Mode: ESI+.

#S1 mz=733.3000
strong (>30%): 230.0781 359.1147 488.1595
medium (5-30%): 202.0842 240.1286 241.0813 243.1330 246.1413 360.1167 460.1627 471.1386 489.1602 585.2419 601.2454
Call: No annotation. Retention time: 162 s.

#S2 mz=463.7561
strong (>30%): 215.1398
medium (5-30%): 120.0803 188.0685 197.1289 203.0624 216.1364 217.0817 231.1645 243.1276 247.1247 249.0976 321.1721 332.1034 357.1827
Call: Low-mass fragments fit 120.0803 C8H10N+. Retention time: 44 s.

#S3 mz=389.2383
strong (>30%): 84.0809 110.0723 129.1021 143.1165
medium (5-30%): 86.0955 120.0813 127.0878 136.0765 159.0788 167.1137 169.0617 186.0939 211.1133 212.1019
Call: Tentative composition C17H33N4O6+. This ion alone may not settle the call. Retention time: 173 s.

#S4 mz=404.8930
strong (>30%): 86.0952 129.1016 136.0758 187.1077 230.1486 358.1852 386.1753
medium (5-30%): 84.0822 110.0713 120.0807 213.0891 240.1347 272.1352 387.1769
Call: Low-mass fragments fit 136.0758 C8H10NO+, 120.0807 C8H10N+. Often a marker: 136.0758 (tyrosine immonium), 120.0807 (phenylalanine immonium); isomers are possible. Retention time: 174 s.

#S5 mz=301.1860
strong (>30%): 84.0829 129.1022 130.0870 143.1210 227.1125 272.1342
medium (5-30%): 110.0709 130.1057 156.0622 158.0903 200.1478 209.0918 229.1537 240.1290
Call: Low-mass fragments fit 129.1022 C6H13N2O+, 110.0709 C5H8N3+. Often a marker: 110.0709 (histidine immonium); isomers are possible. Retention time: 166 s.

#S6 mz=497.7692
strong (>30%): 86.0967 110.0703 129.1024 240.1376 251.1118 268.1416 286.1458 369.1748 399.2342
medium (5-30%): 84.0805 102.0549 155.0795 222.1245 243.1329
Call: Low-mass fragments fit 129.1024 C6H13N2O+, 110.0703 C5H8N3+, 102.0549 C4H8NO2+, 86.0967 C5H12N+, 84.0805 C5H10N+. Often a marker: 110.0703 (histidine immonium), 86.0967 (leucine or isoleucine immonium), 84.0805 (lysine or pipecolate immonium); isomers are possible. Retention time: 170 s.

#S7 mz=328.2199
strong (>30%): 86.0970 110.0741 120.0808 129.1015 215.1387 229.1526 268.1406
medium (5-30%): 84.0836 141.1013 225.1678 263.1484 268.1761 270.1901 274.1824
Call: Low-mass fragments fit 120.0808 C8H10N+, 86.0970 C5H12N+. Often a marker: 120.0808 (phenylalanine immonium), 86.0970 (leucine or isoleucine immonium); isomers are possible. Retention time: 172 s.

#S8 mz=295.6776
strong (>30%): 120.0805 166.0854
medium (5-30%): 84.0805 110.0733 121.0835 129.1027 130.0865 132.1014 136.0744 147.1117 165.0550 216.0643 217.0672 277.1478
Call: Low-mass fragments fit 84.0805 C5H10N+. Retention time: 29 s.

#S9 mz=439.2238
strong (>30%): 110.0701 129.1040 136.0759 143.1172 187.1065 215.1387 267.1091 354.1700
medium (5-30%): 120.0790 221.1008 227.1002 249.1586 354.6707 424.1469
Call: Low-mass fragments fit 136.0759 C8H10NO+, 110.0701 C5H8N3+. Often a marker: 136.0759 (tyrosine immonium), 110.0701 (histidine immonium); isomers are possible. Retention time: 171 s.

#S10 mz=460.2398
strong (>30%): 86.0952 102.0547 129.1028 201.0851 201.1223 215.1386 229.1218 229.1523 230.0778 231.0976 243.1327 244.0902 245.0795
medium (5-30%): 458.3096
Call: Low-mass fragments fit 129.1028 C6H13N2O+, 102.0547 C4H8NO2+. Retention time: 169 s.

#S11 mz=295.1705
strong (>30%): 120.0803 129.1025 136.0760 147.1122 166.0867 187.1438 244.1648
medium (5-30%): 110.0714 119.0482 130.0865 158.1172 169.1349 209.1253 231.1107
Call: Low-mass fragments fit 130.0865 C6H12NO2+, 129.1025 C6H13N2O+. Retention time: 42 s.

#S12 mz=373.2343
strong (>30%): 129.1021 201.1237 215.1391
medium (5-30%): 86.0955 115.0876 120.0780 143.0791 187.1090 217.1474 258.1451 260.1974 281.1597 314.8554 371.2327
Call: Low-mass fragments fit 129.1021 C6H13N2O+, 86.0955 C5H12N+. Retention time: 157 s.

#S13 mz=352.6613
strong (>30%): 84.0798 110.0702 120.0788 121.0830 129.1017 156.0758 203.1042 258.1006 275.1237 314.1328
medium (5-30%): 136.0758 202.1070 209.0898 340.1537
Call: Low-mass fragments fit 136.0758 C8H10NO+, 110.0702 C5H8N3+, 84.0798 C5H10N+. Often a marker: 136.0758 (tyrosine immonium), 110.0702 (histidine immonium), 84.0798 (lysine or pipecolate immonium); isomers are possible. Retention time: 177 s.

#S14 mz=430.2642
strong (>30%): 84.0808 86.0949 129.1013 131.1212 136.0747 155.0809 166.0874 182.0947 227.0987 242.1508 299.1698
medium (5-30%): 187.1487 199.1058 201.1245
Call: Low-mass fragments fit 84.0808 C5H10N+. Often a marker: 84.0808 (lysine or pipecolate immonium); isomers are possible. Retention time: 175 s.

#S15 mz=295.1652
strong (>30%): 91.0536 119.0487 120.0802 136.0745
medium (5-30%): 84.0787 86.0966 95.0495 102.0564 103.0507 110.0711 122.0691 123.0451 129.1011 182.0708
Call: Likely formula C15H22N2O4 ([M+H]+, ion C15H23N2O4+). Retention time: 164 s.
Fragment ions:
86.0966: C5H12N+
91.0536: C7H7+
95.0495: C6H7O+
103.0507: C3H7N2O2+
119.0487: C8H7O+
120.0802: C8H10N+
129.1011: C6H13N2O+
136.0745: C8H10NO+

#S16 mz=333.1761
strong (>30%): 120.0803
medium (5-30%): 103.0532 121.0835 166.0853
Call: Tentative composition C13H25N4O6+. This spectrum alone may not be enough to confirm it. Retention time: 33 s.
Fragment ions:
103.0532: C8H7+
120.0803: C8H10N+
166.0853: C9H12NO2+

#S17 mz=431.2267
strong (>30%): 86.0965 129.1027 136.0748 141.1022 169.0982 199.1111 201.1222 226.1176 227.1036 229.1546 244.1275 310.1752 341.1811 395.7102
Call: Low-mass fragments fit 141.1022 C7H13N2O+, 129.1027 C6H13N2O+, 86.0965 C5H12N+. Often a marker: 86.0965 (leucine or isoleucine immonium); isomers are possible. Retention time: 165 s.

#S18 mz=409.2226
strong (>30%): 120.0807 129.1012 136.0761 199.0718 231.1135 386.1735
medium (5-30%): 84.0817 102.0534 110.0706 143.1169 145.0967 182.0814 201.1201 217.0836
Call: Low-mass fragments fit 145.0967 C6H13N2O2+, 136.0761 C8H10NO+, 120.0807 C8H10N+, 110.0706 C5H8N3+. Often a marker: 136.0761 (tyrosine immonium), 120.0807 (phenylalanine immonium), 110.0706 (histidine immonium); isomers are possible. Retention time: 170 s.

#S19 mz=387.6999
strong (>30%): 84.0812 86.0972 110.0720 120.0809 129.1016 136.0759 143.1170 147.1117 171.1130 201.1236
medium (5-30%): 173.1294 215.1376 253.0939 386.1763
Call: Low-mass fragments fit 147.1117 C6H15N2O2+, 136.0759 C8H10NO+, 120.0809 C8H10N+, 84.0812 C5H10N+. Often a marker: 136.0759 (tyrosine immonium), 120.0809 (phenylalanine immonium), 84.0812 (lysine or pipecolate immonium); isomers are possible. Retention time: 170 s.

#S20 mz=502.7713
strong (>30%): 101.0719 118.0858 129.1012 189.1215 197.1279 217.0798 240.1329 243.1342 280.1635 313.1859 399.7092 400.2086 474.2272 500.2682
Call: Low-mass fragments fit 118.0858 C5H12NO2+. Retention time: 175 s.

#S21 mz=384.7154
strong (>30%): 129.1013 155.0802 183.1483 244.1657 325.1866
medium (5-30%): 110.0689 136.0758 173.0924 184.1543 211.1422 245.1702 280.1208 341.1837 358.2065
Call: Low-mass fragments fit 136.0758 C8H10NO+. Often a marker: 136.0758 (tyrosine immonium); isomers are possible. Retention time: 165 s.

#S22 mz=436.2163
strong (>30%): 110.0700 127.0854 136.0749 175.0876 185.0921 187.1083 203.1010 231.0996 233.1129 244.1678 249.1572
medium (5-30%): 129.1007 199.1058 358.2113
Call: No annotation. Retention time: 168 s.

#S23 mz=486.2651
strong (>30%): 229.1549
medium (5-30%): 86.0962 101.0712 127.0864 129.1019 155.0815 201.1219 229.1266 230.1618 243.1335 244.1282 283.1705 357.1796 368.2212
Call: Low-mass fragments fit 127.0864 C6H11N2O+, 101.0712 C4H9N2O+, 86.0962 C5H12N+. Retention time: 163 s.

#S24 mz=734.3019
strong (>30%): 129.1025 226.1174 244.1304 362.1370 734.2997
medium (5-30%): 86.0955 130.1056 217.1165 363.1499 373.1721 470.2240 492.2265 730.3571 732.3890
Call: Tentative composition C29H48N7O13S+. Retention time: 174 s.
Fragment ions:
86.0955: C5H12N+
129.1025: C6H13N2O+
226.1174: C10H16N3O3+
244.1304: C11H14N7+
734.2997: C29H48N7O13S+ precursor

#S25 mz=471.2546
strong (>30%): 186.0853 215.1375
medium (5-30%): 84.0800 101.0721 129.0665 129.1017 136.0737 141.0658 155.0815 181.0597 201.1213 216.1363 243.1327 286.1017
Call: Likely formula C20H34N6O7 ([M+H]+, ion C20H35N6O7+). This scan alone may not settle the call. Retention time: 167 s.
Fragment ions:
84.0800: C5H10N+
129.0665: C5H9N2O2+
129.1017: C6H13N2O+
141.0658: C6H9N2O2+
155.0815: C7H11N2O2+
181.0597: C8H9N2O3+
215.1375: C10H19N2O3+
243.1327: C11H19N2O4+
286.1017: C11H16N3O6+

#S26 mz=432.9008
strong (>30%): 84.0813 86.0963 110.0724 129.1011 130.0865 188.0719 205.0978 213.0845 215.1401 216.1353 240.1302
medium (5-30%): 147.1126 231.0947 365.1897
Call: Low-mass fragments fit 147.1126 C6H15N2O2+, 130.0865 C6H12NO2+, 86.0963 C5H12N+, 84.0813 C5H10N+. Often a marker: 86.0963 (leucine or isoleucine immonium), 84.0813 (lysine or pipecolate immonium); isomers are possible. Retention time: 158 s.

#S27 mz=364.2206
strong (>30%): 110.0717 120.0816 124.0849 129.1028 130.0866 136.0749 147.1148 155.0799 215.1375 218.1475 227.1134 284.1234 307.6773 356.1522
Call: Tentative composition C19H30N3O4+. This scan alone may not settle the call. Retention time: 173 s.

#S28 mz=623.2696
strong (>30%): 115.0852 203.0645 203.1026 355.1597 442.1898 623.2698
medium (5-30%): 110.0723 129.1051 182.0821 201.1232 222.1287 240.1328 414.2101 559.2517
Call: Mass differences fit CH2O2 + H2O to 559.2517. Retention time: 164 s.

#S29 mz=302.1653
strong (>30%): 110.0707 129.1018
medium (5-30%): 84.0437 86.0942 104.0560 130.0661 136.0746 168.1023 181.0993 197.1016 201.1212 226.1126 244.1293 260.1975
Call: Low-mass fragments fit 168.1023 C9H14NO2+, 110.0707 C5H8N3+, 84.0437 C4H6NO+. Often a marker: 110.0707 (histidine immonium); isomers are possible. Retention time: 170 s.

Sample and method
Species: Homo sapiens
Acquired on: maXis
Material: sputum
Method: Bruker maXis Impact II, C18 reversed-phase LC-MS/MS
Extract: ethyl acetate and methanol
Clinical group: cystic fibrosis
Study: Longitudinal CF Sputum Samples
